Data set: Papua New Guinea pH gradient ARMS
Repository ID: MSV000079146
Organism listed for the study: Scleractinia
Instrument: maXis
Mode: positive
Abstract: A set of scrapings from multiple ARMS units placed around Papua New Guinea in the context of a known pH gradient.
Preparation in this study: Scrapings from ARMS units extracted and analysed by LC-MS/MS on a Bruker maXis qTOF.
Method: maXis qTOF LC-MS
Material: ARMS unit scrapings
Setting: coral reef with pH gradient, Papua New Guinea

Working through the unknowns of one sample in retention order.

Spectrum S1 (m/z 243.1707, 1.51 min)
m/z 107.0617, int 11.3 = C6H7N2+ (C6H16O3 lost); 116.1047, int 19.9; 125.0759, int 10.7; 132.9621, int 8.5; 152.9277, int 10.3; 152.9548, int 7.2; 154.9353, int 8.1; 162.9230, int 11.1; 168.9939, int 7.4; 170.1160, int 8.3 = C9H16NO2+ (C3H7NO lost); 170.9450, int 5.5; 171.0725, int 5.0; 178.9654, int 10.0; 197.1643, int 100.0 = C11H21N2O+ (CH2O2 lost); 198.1616, int 7.6; 198.9314, int 8.1; 199.0380, int 3.0; 199.0605, int 6.6; 199.1588, int 8.1; 211.9487, int 10.2; 212.0501, int 8.7; 230.0514, int 9.8; 243.1727, int 23.1
Annotation?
C12H23N2O3+; most likely C12H22N2O3 as [M+H]+. No structure assigned. This scan alone may not settle the call.

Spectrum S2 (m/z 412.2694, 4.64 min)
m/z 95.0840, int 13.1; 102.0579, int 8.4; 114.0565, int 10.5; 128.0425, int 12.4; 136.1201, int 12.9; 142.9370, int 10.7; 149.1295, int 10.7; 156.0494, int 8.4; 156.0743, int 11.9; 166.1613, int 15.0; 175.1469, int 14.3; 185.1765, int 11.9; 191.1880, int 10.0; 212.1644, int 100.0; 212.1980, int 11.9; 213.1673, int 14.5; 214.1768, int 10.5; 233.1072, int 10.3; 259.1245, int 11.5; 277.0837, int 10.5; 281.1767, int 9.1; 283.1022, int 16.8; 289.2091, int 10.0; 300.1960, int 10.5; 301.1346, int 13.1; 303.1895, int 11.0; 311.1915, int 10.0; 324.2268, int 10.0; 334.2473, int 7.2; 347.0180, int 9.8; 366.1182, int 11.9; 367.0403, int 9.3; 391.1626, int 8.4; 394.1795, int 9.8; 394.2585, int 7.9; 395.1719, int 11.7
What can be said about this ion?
Best ion formula, uncertain: C22H38NO6+.

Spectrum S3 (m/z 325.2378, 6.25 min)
m/z 95.0840, int 14.2 = C7H11+; 97.1052, int 17.6; 99.0822, int 19.2; 104.0601, int 15.3; 107.0494, int 14.8 = C7H7O+; 107.0865, int 39.3 = C8H11+; 109.0644, int 26.5 = C7H9O+; 109.0997, int 15.0 = C8H13+; 111.0469, int 14.5; 119.0891, int 15.3; 121.0635, int 16.4 = C8H9O+; 123.0831, int 16.4; 125.0626, int 13.9; 129.0737, int 16.1; 131.0842, int 44.3 = C10H11+ (C9H22O4 lost); 135.0841, int 13.1; 136.0852, int 13.6; 139.1130, int 14.5 = C9H15O+ (C10H18O3 lost); 163.1461, int 15.3 = C12H19+ (C7H14O4 lost); 165.1274, int 100.0 = C11H17O+ (C8H16O3 lost); 166.1308, int 16.4; 173.1336, int 15.6 = C13H17+ (C6H16O4 lost); 177.1288, int 18.7 = C12H17O+ (C7H16O3 lost); 180.1522, int 16.4; 185.1359, int 13.9; 187.0499, int 14.5; 191.1412, int 40.9 = C13H19O+ (C6H14O3 lost); 198.9735, int 13.1; 203.1755, int 14.2; 208.9720, int 16.1; 232.0692, int 13.6; 234.9370, int 18.7; 244.9181, int 14.5; 261.2243, int 30.1; 295.9594, int 14.5; 307.2401, int 16.7
Which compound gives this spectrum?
Best ion formula, uncertain: C19H33O4+.

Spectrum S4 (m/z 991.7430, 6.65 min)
m/z 104.1059, int 32.4 = C5H14NO+; 105.1165, int 10.3; 226.9515, int 33.8; 351.7538, int 17.9; 364.3006, int 17.2; 366.1376, int 15.2; 496.3743, int 100.0; 497.3740, int 21.4; 498.3662, int 27.9; 500.3773, int 12.8; 508.3911, int 13.5; 510.4034, int 11.4; 518.3571, int 25.2; 519.3311, int 12.1; 577.8568, int 19.3; 582.4490, int 13.1; 586.3459, int 23.4; 588.3475, int 15.2; 597.3071, int 14.5; 599.4636, int 17.6; 599.5173, int 15.5 = C36H71O6+; 644.4684, int 10.3; 649.3176, int 16.6; 670.2967, int 13.8; 671.9568, int 10.7; 683.1983, int 10.0; 688.0342, int 15.2; 715.3514, int 11.0; 719.3011, int 10.3; 843.1427, int 10.3; 888.1732, int 15.9; 906.8765, int 11.4; 943.2412, int 13.8; 946.5447, int 13.1; 987.6937, int 10.3; 991.7316, int 75.2 = C50H109N2O12P2+ precursor
Identity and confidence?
Best ion formula, uncertain: C50H109N2O12P2+. Another ion of the same compound would help confirm this.

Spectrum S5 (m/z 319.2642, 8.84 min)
m/z 91.0536, int 28.9 = C7H7+; 93.0325, int 20.6 = C6H5O+; 93.0687, int 38.1 = C7H9+; 95.0473, int 21.3 = C6H7O+; 95.0837, int 35.5 = C7H11+; 98.0687, int 20.6; 105.0371, int 26.7; 105.0711, int 100.0 = C8H9+; 107.0863, int 50.5 = C8H11+; 115.0529, int 32.7 = C9H7+; 119.0861, int 68.9 = C9H11+; 120.0901, int 32.1; 121.1022, int 57.5 = C9H13+ (C12H22O2 lost); 130.0707, int 20.0; 131.0851, int 60.6 = C10H11+ (C11H24O2 lost); 133.1029, int 50.8; 134.1067, int 22.9; 135.1164, int 34.0 = C10H15+ (C11H20O2 lost); 136.1227, int 24.1; 145.1031, int 44.8; 147.0760, int 30.2; 147.1175, int 44.8 = C11H15+ (C10H20O2 lost); 148.1447, int 20.0; 157.1006, int 49.2 = C12H13+ (C9H22O2 lost); 161.0982, int 41.9; 161.1346, int 86.3; 171.1165, int 46.3 = C13H15+ (C8H20O2 lost); 173.1293, int 20.0; 175.1136, int 47.3; 186.1450, int 20.9; 187.1510, int 20.6; 189.1688, int 20.0; 199.1480, int 29.8; 201.1647, int 25.1 = C15H21+ (C6H14O2 lost); 245.2277, int 27.0 = C18H29+ (C3H6O2 lost); 269.2275, int 36.8 = C20H29+ (CH6O2 lost)
Annotation?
Best ion formula, uncertain: C21H35O2+.
Candidates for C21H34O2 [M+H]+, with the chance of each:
  3alpha-hydroxy-5alpha-pregnan-20-one, CC(=O)C1CCC2C3CCC4CC(O)CCC4(C)C3CCC12C, p=10%
  COC1CCC2C3CCC4CC(=O)C(C)CC4(C)C3CCC12C, p=8%
  COC1CCC2(C)C(=CCC3C2CCC2(C)C(OC)CCC32)C1, p=5%
  Methasterone, CC1CC2(C)C(CCC3C2CCC2(C)C3CCC2(C)O)CC1=O, p=5%
  CCC12CCC(=O)CC1CCC1C3CCC(OC)C3(C)CCC12, p=3%
  none of these, p=69%

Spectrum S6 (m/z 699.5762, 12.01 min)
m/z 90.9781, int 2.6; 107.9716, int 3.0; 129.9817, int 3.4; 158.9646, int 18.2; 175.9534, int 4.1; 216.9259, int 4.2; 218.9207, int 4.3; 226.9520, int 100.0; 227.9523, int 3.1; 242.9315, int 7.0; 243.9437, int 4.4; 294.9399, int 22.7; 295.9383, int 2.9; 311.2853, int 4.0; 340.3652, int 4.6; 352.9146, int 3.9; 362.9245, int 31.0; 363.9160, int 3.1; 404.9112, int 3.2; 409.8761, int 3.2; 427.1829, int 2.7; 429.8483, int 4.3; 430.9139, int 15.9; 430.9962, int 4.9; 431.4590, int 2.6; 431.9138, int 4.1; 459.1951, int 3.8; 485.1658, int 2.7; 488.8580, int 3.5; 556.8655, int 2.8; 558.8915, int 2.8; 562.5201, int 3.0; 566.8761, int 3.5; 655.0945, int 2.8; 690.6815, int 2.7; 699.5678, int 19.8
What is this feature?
Reads as inorganic or metal-containing ion. This scan alone may not settle the call.
